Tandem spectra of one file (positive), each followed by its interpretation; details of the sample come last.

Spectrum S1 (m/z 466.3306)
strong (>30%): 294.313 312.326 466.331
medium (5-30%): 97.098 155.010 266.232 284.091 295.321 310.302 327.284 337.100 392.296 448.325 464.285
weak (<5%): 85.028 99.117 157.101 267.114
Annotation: The ion is C23H49NO6P+. Likely class: Glycerophospholipids. RT 313 s.
Fragment ions: 85.028 C4H5O2+; 99.117 C7H15+; 155.010 C3H8O5P+; 157.101 C12H13+; 312.326 C20H42NO+; 392.296 C20H43NO4P+ loss of C3H6O2; 466.331 precursor

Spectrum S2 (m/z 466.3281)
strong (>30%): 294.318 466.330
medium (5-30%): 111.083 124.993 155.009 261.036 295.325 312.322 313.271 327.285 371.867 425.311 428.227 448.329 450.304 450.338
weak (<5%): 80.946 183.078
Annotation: The ion is C23H49NO6P+. A better scan would help confirm this. RT 315 s.

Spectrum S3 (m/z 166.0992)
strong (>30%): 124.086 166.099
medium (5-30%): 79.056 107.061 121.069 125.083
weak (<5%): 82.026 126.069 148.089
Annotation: Ion C8H12N3O+, likely [M+H]+ of C8H11N3O; structure open. RT 316 s.
Chance of each structure for C8H11N3O [M+H]+: N-(2,4-diaminophenyl)acetamide, CC(=O)Nc1ccc(N)cc1N (6%); CC(=O)Nc1ccc(C)c(N)n1 (in silico) (5%); CC(=O)Nc1nc(N)ccc1C (in silico) (4%); CC(=O)Nc1cc(C)cc(N)n1 (in silico) (4%); something else (81%)
Fragment ions: 107.061 C6H7N2+ loss of C2H5NO; 124.086 C6H10N3+ loss of C2H2O; 166.099 precursor

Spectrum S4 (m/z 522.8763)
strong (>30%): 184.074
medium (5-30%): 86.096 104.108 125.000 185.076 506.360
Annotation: Low-mass fragments fit 104.108 C5H14NO+, 86.096 C5H12N+. No confident formula. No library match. RT 321 s.

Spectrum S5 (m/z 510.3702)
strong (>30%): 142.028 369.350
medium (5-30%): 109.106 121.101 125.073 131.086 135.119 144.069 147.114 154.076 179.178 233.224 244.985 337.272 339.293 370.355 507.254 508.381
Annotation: Likely CC(C)CCCC(C)C1CCC2C3CC=C4CC(OP(=O)(O)OCCN)CCC4(C)C3CCC12C or a close isomer (C29H52NO4P, [M+H]+). Likely class: Steroids and steroid derivatives. RT 334 s.
Chance of each structure: CC(C)CCCC(C)C1CCC2C3CC=C4CC(OP(=O)(O)OCCN)CCC4(C)C3CCC12C as [M+H]+ (42%); CC(C)CCCC(C)C1CCC2C3CC=C4CC(OP5(=O)OCCO5)CCC4(C)C3CCC12C as [M+NH4]+ (5%); something else (53%)
Fragment ions: 121.101 C9H13+; 131.086 C10H11+; 179.178 C13H23+; 369.350 C27H45+

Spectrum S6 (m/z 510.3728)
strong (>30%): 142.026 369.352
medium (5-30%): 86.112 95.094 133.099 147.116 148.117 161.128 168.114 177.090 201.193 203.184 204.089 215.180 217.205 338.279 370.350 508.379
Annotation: Likely CC(C)CCCC(C)C1CCC2C3CC=C4CC(OP(=O)(O)OCCN)CCC4(C)C3CCC12C or a close isomer (C29H52NO4P, [M+H]+). Likely class: Steroids and steroid derivatives. RT 334 s.
Chance of each structure for C29H52NO4P [M+H]+: CC(C)CCCC(C)C1CCC2C3CC=C4CC(OP(=O)(O)OCCN)CCC4(C)C3CCC12C (43%); something else (57%)
Fragment ions: 142.026 C2H9NO4P+; 147.116 C11H15+; 215.180 C16H23+; 338.279 C17H41NO3P+; 369.352 C27H45+

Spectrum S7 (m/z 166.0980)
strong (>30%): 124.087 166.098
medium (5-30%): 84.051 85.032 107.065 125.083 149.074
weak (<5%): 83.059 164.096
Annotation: Mass differences fit C2H2O to 124.087. Candidate ion formulas, none certain: C8H12N3O+, score 0.89. If right, neutral C8H11N3O, [M+H]+. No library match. RT 335 s.

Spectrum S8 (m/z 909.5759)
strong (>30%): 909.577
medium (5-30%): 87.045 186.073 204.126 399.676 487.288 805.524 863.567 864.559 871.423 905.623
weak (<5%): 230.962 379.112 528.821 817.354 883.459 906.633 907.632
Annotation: Mass differences fit CH3NO to 864.559, CH2O2 to 863.567. Low-mass fragments fit 87.045 C4H7O2+. No confident formula. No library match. RT 335 s.

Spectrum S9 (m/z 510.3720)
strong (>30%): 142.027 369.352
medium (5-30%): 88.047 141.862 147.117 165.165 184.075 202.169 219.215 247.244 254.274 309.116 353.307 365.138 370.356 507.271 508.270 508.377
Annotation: Best ion formula, uncertain: C29H53NO4P+. Likely class: Steroids and steroid derivatives. RT 336 s.
Fragment ions: 142.027 C2H9NO4P+; 147.117 C11H15+; 247.244 C18H31+; 369.352 C27H45+

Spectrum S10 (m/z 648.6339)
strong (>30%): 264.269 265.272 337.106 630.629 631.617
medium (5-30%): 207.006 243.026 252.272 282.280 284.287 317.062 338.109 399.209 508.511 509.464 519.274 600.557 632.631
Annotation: The ion is C42H82NO3+. A better scan would help confirm this. RT 337 s.

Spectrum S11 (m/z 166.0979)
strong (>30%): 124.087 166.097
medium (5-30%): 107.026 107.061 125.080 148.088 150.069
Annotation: Ion C8H12N3O+, likely [M+H]+ of C8H11N3O; structure open. RT 337 s.
Chance of each structure for C8H11N3O [M+H]+: N-(2,4-diaminophenyl)acetamide, CC(=O)Nc1ccc(N)cc1N (6%); CC(=O)Nc1ccc(C)c(N)n1 (in silico) (5%); CC(=O)Nc1nc(N)ccc1C (in silico) (4%); CC(=O)Nc1cc(C)cc(N)n1 (in silico) (4%); something else (81%)
Fragment ions: 107.061 C6H7N2+ loss of C2H5NO; 124.087 C6H10N3+ loss of C2H2O; 148.088 C8H10N3+ loss of H2O; 166.097 precursor

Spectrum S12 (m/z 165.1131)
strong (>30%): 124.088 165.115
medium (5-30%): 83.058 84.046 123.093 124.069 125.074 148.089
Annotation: Best ion formula, uncertain: C8H13N4+. This ion alone may not settle the call. RT 339 s.
Fragment ions: 124.088 C6H10N3+ loss of C2H3N; 165.115 precursor

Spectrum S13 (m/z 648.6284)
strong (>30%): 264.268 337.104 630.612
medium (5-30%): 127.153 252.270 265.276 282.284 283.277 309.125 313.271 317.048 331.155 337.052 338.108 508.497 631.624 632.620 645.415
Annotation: The ion is C42H82NO3+. A better scan would help confirm this. RT 345 s.

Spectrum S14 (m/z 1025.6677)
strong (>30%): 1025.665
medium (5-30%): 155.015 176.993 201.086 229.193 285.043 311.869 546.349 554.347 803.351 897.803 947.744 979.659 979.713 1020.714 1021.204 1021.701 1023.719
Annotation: Mass differences fit CH2O2 to 979.659. No confident formula. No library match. RT 348 s.

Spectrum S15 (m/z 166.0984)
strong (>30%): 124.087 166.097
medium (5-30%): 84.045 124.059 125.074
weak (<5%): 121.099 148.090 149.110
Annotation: Best ion formula, uncertain: C8H12N3O+. A better scan would help confirm this. RT 349 s.
Fragment ions: 84.045 C4H6NO+ loss of C4H6N2; 124.087 C6H10N3+ loss of C2H2O; 166.097 precursor

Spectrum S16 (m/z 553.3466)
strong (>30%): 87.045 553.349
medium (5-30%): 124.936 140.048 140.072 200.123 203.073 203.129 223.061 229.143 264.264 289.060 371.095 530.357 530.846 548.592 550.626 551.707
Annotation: Low-mass fragments fit 87.045 C4H7O2+. No confident formula. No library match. RT 352 s.

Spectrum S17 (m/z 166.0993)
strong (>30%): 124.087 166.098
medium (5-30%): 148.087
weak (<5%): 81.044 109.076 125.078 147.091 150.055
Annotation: Ion C8H12N3O+, likely [M+H]+ of C8H11N3O; structure open. RT 367 s.
Chance of each structure for C8H11N3O [M+H]+: CC(=O)Nc1ccc(C)c(N)n1 (in silico) (8%); N-(2,4-diaminophenyl)acetamide, CC(=O)Nc1ccc(N)cc1N (8%); CC(=O)Nc1nc(N)ccc1C (in silico) (4%); CC(=O)Nc1cc(C)cc(N)n1 (in silico) (4%); something else (76%)
Fragment ions: 81.044 C4H5N2+ loss of C4H7NO; 109.076 C6H9N2+ loss of C2H3NO; 124.087 C6H10N3+ loss of C2H2O; 148.087 C8H10N3+ loss of H2O; 166.098 precursor

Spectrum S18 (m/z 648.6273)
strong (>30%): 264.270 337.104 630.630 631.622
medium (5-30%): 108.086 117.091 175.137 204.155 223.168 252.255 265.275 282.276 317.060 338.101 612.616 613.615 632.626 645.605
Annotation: Ion C42H82NO3+, likely [M+H]+ of C42H81NO3; structure open. RT 369 s.

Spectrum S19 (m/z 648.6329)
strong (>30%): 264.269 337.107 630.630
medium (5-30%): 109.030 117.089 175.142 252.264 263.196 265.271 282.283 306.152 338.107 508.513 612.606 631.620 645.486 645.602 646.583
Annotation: Best ion formula, uncertain: C42H82NO3+. RT 369 s.

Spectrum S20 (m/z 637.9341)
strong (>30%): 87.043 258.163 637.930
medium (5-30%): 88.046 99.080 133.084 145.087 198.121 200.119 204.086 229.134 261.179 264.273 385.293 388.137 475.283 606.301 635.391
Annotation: Low-mass fragments fit 87.043 C4H7O2+. No confident formula. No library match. RT 377 s.

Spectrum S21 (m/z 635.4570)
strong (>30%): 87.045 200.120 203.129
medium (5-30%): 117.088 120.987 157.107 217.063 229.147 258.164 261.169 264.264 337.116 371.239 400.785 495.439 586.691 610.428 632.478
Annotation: Low-mass fragments fit 87.045 C4H7O2+. No confident formula. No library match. RT 378 s.

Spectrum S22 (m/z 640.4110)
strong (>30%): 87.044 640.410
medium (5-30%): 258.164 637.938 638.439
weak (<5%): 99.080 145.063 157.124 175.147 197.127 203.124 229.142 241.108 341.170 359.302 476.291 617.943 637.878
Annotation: Low-mass fragments fit 157.124 C9H17O2+, 87.044 C4H7O2+. No confident formula. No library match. RT 380 s.

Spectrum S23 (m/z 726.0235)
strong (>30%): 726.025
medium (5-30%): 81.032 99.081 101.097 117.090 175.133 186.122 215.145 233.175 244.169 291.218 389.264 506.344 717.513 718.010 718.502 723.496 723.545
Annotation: Low-mass fragments fit 101.097 C6H13O+, 99.081 C6H11O+. No confident formula. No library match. RT 383 s.

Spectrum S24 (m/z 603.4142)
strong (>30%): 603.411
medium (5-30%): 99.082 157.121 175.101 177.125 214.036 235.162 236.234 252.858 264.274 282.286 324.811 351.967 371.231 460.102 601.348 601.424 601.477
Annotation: Low-mass fragments fit 99.082 C6H11O+. No confident formula. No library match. RT 383 s.

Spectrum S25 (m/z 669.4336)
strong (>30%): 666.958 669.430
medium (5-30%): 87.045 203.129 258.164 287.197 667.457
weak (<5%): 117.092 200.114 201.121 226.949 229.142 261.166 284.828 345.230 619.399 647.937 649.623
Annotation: Low-mass fragments fit 117.092 C6H13O2+, 87.045 C4H7O2+. No confident formula. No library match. RT 384 s.

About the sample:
Instrument: impact
Method: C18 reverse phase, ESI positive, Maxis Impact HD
Run type: blank
Dataset: Malawi Legume Study
